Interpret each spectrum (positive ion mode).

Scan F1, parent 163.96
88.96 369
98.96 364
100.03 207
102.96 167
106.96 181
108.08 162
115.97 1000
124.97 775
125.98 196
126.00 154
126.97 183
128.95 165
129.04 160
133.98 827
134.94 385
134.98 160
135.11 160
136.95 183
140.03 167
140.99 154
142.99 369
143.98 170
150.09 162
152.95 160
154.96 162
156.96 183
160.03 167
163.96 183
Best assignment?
Reads as inorganic or metal-containing ion. tR 199 s.

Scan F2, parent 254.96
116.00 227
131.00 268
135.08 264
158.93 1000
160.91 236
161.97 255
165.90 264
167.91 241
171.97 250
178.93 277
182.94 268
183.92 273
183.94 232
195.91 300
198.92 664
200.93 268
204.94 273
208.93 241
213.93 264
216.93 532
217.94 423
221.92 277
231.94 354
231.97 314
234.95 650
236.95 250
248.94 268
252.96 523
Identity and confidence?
Reads as inorganic or metal-containing ion. tR 192 s.

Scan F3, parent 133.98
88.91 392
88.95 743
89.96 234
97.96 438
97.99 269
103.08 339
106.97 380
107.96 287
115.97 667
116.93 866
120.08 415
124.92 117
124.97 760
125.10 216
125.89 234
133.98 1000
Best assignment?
Reads as inorganic or metal-containing ion. tR 197 s.

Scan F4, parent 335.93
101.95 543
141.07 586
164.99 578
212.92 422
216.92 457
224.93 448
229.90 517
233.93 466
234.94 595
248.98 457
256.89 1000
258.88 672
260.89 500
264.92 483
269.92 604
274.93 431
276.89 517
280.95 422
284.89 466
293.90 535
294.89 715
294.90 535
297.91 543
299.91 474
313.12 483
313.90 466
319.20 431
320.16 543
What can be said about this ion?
Reads as inorganic or metal-containing ion. tR 178 s.

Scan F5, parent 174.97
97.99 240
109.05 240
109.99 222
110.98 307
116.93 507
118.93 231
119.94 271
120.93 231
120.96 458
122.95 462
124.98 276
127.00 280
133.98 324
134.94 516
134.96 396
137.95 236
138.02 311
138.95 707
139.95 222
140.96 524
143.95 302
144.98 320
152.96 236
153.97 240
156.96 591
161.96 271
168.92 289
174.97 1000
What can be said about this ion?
Reads as inorganic or metal-containing ion. tR 175 s.

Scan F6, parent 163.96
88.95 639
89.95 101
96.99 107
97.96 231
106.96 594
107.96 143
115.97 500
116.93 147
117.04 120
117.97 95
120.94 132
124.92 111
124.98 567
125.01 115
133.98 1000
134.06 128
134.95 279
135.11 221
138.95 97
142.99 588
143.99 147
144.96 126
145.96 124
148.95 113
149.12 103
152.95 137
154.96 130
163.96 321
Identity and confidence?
Reads as inorganic or metal-containing ion. tR 177 s.

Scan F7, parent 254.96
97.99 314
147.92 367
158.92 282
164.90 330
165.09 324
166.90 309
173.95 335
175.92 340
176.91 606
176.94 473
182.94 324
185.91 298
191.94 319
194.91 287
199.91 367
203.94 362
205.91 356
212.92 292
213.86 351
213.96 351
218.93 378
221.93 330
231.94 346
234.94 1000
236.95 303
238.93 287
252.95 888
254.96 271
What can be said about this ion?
Reads as inorganic or metal-containing ion. tR 189 s.

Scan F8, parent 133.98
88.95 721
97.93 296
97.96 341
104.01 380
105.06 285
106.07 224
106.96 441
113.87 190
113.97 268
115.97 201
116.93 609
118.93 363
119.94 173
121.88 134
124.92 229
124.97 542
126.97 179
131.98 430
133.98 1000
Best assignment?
Reads as inorganic or metal-containing ion. tR 196 s.

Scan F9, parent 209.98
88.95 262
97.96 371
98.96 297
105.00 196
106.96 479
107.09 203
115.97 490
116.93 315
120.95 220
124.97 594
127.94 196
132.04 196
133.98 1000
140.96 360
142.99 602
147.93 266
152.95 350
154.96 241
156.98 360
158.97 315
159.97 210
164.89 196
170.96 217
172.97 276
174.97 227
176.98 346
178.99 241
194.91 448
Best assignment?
Reads as inorganic or metal-containing ion. tR 182 s.

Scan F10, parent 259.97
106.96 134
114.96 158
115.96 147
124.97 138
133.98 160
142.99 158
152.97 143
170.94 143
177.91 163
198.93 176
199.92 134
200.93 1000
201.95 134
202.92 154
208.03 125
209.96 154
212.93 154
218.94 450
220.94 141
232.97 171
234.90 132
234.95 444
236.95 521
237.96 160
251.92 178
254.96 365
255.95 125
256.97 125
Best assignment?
Reads as inorganic or metal-containing ion. tR 182 s.

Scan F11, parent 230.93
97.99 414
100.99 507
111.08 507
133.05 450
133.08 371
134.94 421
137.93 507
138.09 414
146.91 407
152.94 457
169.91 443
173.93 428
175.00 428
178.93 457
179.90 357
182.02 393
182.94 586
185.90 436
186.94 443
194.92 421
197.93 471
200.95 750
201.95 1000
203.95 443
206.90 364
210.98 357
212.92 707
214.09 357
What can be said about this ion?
Reads as inorganic or metal-containing ion. tR 174 s.

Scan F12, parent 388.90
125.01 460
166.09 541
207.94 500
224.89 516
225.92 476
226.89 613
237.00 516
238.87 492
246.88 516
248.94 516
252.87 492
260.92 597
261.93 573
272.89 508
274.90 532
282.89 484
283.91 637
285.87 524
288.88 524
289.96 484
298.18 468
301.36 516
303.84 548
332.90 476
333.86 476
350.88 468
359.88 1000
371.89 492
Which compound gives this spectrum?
Reads as inorganic or metal-containing ion. tR 179 s.

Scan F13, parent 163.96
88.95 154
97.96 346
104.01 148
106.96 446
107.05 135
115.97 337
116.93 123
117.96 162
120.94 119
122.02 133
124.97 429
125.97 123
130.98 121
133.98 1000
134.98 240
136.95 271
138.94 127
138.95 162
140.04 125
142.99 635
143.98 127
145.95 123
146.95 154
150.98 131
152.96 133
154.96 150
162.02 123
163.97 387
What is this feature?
Reads as inorganic or metal-containing ion. tR 187 s.

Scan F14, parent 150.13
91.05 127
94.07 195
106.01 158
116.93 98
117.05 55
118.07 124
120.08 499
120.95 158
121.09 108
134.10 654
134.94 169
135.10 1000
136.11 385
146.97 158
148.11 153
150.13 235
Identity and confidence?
Ion formula probably C10H16N+. A better scan would help confirm this. tR 200 s.

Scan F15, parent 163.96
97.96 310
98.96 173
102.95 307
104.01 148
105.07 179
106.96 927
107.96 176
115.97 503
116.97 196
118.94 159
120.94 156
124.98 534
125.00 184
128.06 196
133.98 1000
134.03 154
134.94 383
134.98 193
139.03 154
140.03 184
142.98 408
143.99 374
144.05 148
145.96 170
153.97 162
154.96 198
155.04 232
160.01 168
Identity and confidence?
Reads as inorganic or metal-containing ion. tR 183 s.

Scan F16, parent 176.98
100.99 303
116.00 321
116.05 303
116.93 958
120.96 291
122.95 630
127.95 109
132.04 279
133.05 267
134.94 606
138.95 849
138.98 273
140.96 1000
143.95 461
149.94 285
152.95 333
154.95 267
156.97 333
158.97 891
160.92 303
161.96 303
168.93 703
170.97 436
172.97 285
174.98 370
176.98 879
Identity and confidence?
Reads as inorganic or metal-containing ion. tR 184 s.

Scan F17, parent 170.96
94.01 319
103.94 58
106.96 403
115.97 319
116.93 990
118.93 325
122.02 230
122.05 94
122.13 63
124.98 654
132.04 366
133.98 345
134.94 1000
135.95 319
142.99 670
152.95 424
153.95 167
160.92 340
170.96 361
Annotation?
Reads as inorganic or metal-containing ion. tR 184 s.

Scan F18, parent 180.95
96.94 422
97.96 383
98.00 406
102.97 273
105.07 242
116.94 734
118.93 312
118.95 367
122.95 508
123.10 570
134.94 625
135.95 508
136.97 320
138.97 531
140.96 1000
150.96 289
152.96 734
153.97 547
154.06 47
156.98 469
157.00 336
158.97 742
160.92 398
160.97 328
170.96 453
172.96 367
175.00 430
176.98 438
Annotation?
Reads as inorganic or metal-containing ion. tR 176 s.

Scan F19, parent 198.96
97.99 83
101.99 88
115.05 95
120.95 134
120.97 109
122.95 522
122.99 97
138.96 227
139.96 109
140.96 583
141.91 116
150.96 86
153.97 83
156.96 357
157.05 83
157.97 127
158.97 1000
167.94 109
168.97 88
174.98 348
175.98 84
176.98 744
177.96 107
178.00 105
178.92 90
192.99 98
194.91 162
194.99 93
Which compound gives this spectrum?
Reads as inorganic or metal-containing ion. tR 198 s.
